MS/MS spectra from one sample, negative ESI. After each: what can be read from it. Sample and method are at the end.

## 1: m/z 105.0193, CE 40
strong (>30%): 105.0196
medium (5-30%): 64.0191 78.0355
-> Ion formula C3H5O4-; adduct and structure open. This scan alone may not settle the call. The spectrum may be mixed. RT = 74 s

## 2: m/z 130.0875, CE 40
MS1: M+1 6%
strong (>30%): 130.0876 [precursor]
weak (<5%): 88.0410 [C3H6NO2- (C3H6 lost)] 126.8565
-> Ion formula C6H12NO2-; adduct and structure open. This scan alone may not settle the call. RT = 88 s

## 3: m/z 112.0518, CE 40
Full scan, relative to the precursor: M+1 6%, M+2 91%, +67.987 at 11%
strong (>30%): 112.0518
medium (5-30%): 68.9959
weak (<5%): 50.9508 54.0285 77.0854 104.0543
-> Tentative composition C4H6N3O-. RT = 80 s

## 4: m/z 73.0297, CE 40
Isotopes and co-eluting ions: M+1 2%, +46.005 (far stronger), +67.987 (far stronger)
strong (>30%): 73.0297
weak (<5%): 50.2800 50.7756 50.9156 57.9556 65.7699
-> Ion formula C3H5O2-; adduct and structure open. This scan alone may not settle the call. RT = 78 s

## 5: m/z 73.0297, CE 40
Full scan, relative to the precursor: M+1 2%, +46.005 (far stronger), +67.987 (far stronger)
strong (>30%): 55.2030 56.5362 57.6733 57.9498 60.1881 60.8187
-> Tentative composition C3H5O2-. This scan alone may not settle the call. Much of the strong signal is not assigned to this ion. RT = 81 s

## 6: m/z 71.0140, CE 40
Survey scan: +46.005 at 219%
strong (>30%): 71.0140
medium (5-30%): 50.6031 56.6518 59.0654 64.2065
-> Ion formula C3H3O2-; adduct and structure open. Possibly formed in the source. RT = 71 s

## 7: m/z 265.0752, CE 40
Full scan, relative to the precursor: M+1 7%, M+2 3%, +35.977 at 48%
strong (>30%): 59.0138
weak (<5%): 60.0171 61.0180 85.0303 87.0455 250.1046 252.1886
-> Candidate ion formulas, none certain: C10H17O6S- (score 0.78, explains 75%); C11H13N4O2S- (score 0.09, explains 75%); C13H14ClN2O2- (score 0.08, explains 75%). The first would be C10H18O6S as [M-H]-. Under C10H17O6S-: fragments: 87.0455 C4H7O2-, 59.0138 C2H3O2-. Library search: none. RT = 85 s

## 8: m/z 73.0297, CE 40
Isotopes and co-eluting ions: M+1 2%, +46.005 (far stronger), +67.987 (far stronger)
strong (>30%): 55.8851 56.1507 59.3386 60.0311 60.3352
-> Ion formula C3H5O2-; adduct and structure open. This scan alone may not settle the call. Much of the strong signal is not assigned to this ion. RT = 69 s

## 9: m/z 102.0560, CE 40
strong (>30%): 102.0563 [precursor]
medium (5-30%): 50.0489 73.0299 [C3H5O2- (CH3N lost)]
-> Likely formula C4H9NO2 ([M-H]-, ion C4H8NO2-). This scan alone may not settle the call. The spectrum may be mixed. RT = 75 s.
Structure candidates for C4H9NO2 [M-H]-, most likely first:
- 3-aminoisobutanoic acid, CC(CN)C(=O)O 10%
- something else 90%

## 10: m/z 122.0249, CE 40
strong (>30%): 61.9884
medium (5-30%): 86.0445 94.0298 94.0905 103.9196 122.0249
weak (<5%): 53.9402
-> Tentative composition C6H4NO2-. This scan alone may not settle the call. Much of the strong signal is not assigned to this ion. The spectrum may be mixed. RT = 87 s

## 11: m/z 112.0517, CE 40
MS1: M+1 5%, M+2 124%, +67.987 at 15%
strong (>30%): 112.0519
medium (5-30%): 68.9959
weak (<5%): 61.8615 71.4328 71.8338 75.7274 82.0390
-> Likely formula C4H7N3O ([M-H]-, ion C4H6N3O-). RT = 68 s

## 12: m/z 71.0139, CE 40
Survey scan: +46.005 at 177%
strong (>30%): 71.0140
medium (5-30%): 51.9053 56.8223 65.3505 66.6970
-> Ion formula C3H3O2-; adduct and structure open. Possibly formed in the source. RT = 83 s

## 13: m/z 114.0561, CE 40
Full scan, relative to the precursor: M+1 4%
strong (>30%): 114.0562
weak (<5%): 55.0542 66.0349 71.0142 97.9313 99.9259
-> Tentative composition C5H8NO2-. RT = 80 s

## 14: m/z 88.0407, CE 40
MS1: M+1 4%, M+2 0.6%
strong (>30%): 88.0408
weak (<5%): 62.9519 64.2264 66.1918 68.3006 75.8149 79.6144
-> Tentative composition C3H6NO2-. Possibly formed in the source. RT = 76 s

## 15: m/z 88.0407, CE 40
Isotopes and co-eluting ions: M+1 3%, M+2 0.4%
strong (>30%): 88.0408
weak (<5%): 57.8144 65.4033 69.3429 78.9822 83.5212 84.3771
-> Tentative composition C3H6NO2-. This scan alone may not settle the call. RT = 88 s

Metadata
Organism: Mus musculus
Acquired on: Thermo Q Exactive Plus Orbitrap
Preparation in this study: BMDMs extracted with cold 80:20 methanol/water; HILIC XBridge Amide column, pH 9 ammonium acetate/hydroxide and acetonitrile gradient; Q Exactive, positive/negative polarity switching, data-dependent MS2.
This injection: material: bone marrow-derived macrophages; treatment: IL-4; time: 16 hours; dose: 20 ng/mL; genotype: wild type
Dataset: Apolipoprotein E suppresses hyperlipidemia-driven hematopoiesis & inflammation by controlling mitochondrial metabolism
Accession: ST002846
